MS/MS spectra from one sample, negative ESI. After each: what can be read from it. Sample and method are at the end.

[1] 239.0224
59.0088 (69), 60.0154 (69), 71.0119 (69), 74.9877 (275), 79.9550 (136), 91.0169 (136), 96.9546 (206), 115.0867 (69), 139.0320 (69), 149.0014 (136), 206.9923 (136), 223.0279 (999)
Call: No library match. Formula: undetermined. Precursor loses CH4O to 206.9923. By mass alone: 71.0119 C3H3O2-.

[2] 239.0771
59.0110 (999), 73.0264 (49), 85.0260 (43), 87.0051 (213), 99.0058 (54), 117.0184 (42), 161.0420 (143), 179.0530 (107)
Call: Best ion formula, uncertain: C8H15O8-. This spectrum alone may not be enough to confirm it. Some main peaks are unassigned, so the spectrum may be mixed.

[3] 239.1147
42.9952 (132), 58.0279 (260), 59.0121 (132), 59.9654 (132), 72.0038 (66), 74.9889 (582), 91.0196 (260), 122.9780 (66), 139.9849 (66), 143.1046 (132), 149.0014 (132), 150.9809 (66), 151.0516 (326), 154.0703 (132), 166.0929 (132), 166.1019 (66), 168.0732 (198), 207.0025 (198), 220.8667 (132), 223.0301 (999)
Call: Best ion formula, uncertain: C10H15N4O3-. Some main peaks are unassigned, so the spectrum may be mixed.

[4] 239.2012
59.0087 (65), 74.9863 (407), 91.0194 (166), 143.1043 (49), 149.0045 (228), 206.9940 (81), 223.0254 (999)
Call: Likely formula C15H28O2 ([M-H]-, ion C15H27O2-). Some main peaks are unassigned, so the spectrum may be mixed.

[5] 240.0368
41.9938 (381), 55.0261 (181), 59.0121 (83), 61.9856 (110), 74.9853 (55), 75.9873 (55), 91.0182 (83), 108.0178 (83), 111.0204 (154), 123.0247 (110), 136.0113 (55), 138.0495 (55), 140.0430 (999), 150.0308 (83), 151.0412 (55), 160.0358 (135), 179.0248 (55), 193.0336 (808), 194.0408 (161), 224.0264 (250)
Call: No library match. Formula: undetermined. By mass alone: 108.0178 C4H2N3O-, 59.0121 C2H3O2-.

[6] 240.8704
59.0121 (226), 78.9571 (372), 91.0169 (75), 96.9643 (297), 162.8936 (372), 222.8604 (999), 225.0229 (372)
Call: Likely inorganic or metal-containing ion. Estimated probability 0.80.

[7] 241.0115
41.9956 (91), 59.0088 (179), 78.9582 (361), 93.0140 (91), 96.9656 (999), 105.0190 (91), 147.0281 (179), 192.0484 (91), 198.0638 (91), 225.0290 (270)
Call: Likely formula C6H11O8P ([M-H]-, ion C6H10O8P-). Some main peaks are unassigned, so the spectrum may be mixed.

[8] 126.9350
41.0058 (59), 41.9946 (481), 59.0098 (59), 79.9549 (59), 82.9443 (999, CHCl2- loss of CO2)
Call: Best ion formula, uncertain: C2HCl2O2-. Estimated probability 0.62.
Structure candidates for C2H2Cl2O2 [M-H]-, most likely first: 46% Dichloroacetic acid, O=C(O)C(Cl)Cl; 54% other

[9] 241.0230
59.0088 (90), 78.9570 (999, O3P-), 96.9670 (759, H2O4P-), 162.8934 (267), 222.8582 (357), 225.0291 (177)
Call: Best ion formula, uncertain: C5H10N2O7P-. Estimated probability 0.69.
Structure candidates for C5H11N2O7P [M-H]-, most likely first: 17% 3-(phosphoacetamido)-alanine, NC(CNC(=O)COP(=O)(O)O)C(=O)O; 5% 2-[[(2S)-2-amino-3-phosphonooxypropanoyl]amino]acetic acid, NC(COP(=O)(O)O)C(=O)NCC(=O)O; 78% other

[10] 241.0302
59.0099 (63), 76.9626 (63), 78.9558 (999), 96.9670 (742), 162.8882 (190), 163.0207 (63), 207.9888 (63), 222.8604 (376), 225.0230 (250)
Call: Best ion formula, uncertain: C7H14O5PS-. Some main peaks are unassigned, so the spectrum may be mixed.

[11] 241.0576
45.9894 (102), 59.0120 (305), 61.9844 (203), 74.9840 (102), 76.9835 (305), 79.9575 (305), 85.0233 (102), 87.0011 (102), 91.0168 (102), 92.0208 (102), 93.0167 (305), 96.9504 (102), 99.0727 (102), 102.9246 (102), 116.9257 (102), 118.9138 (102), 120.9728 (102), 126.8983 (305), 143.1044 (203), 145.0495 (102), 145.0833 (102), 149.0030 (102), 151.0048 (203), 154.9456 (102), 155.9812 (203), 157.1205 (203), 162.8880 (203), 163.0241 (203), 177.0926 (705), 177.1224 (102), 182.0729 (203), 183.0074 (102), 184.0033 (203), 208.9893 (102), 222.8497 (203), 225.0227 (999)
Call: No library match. Tentative formulas, best first: C8H17O4S2- (38% of fragment height). By mass alone: 59.0120 C2H3O2-.

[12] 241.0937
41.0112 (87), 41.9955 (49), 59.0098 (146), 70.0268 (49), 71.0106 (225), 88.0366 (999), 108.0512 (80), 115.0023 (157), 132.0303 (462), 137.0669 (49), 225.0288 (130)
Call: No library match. Tentative formulas, best first: C9H13N4O4- (56% of fragment height). The first would be C9H14N4O4 as [M-H]-.

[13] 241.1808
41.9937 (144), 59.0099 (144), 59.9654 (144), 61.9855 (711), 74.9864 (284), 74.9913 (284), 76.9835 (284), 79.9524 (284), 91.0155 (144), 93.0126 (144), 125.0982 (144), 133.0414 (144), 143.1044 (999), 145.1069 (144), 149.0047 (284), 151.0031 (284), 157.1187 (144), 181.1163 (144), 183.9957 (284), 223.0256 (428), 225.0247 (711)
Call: Best ion formula, uncertain: C14H25O3-. Some main peaks are unassigned, so the spectrum may be mixed.

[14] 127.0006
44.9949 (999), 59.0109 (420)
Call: Likely salt cluster ion: C3H4O4Na-. Estimated probability 0.97.

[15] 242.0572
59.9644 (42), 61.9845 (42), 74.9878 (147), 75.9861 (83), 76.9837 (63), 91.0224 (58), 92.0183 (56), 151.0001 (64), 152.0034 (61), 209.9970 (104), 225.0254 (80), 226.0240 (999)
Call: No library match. Tentative formulas, best first: C9H12ClF3NO- (51% of fragment height).

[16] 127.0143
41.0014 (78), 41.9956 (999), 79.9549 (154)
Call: Best ion formula, uncertain: C4H3N2O3-.
